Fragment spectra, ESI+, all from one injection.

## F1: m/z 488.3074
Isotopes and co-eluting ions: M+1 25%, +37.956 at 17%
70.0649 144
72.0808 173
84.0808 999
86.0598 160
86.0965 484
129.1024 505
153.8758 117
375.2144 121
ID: Ion C22H42N5O7+, likely [M+H]+ of C22H41N5O7; structure open. A better scan would help confirm this. Estimated probability 0.92. Retention time: 603 s. Collision energy 50.

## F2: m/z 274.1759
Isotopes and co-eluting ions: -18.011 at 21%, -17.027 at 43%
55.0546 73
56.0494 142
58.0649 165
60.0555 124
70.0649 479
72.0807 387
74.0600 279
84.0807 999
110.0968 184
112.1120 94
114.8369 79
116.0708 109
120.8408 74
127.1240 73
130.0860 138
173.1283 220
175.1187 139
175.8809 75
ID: Best ion formula, uncertain: C12H24N3O4+. Estimated probability 0.81. Retention time: 604 s. Collision energy 50.

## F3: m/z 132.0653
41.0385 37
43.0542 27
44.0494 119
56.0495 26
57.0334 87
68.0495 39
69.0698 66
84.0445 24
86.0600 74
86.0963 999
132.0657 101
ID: The ion is C5H10NO3+. Some main peaks are unassigned, so the spectrum may be mixed. The spectrum may be mixed. Retention time: 604 s. Collision energy 50.

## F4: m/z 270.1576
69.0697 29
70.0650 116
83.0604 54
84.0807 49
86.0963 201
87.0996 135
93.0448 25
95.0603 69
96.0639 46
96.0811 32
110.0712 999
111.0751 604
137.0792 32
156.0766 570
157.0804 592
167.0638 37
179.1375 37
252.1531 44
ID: Low-mass fragments fit 156.0766 C6H10N3O2+, 110.0712 C5H8N3+, 95.0603 C5H7N2+, 86.0963 C5H12N+, 83.0604 C4H7N2+, 70.0650 C4H8N+. The spectrum may be mixed. Retention time: 604 s. Collision energy 50.

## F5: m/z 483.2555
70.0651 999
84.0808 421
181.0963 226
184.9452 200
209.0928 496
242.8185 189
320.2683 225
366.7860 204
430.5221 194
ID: Ion C21H35N6O7+, likely [M+H]+ of C21H34N6O7; structure open. Class: Polypeptides. A better scan would help confirm this. Estimated probability 0.90. Retention time: 603 s. Collision energy 50.
Possible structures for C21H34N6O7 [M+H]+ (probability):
  CC(NC(=O)CNC(=O)C1CCCN1C(=O)C1CCC(=O)N1)C(=O)NC(CCCCN)C(=O)O (in silico) 0.17
  something else 0.83

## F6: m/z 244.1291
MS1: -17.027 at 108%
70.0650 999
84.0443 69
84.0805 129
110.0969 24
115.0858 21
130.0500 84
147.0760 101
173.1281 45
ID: [M+H]+ of C10H17N3O4; probably Pro-Gln, NC(=O)CCC(NC(=O)C1CCCN1)C(=O)O or a near isomer. Class: Carboxylic acids and derivatives. Estimated probability 0.81. Retention time: 603 s. Collision energy 50.
Possible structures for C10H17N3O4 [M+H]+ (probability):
  Pro-Gln, NC(=O)CCC(NC(=O)C1CCCN1)C(=O)O 0.81
  something else 0.19

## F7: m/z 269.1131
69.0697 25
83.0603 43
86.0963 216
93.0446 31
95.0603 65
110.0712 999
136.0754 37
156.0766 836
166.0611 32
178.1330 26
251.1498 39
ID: Low-mass fragments fit 110.0712 C5H8N3+, 95.0603 C5H7N2+, 86.0963 C5H12N+. The spectrum may be mixed. Retention time: 604 s. Collision energy 50.

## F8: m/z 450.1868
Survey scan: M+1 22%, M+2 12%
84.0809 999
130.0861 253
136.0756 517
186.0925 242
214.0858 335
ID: Low-mass fragments fit 136.0756 C8H10NO+, 130.0861 C6H12NO2+, 84.0809 C5H10N+. Retention time: 603 s. Collision energy 50.

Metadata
Sample origin: Escherichia coli
Mass spectrometer: Thermo Orbitrap Exploris 240
Sample metadata: strain: clinical isolate; material: culture supernatant; time: 2 h; dose: 4x MIC
Title: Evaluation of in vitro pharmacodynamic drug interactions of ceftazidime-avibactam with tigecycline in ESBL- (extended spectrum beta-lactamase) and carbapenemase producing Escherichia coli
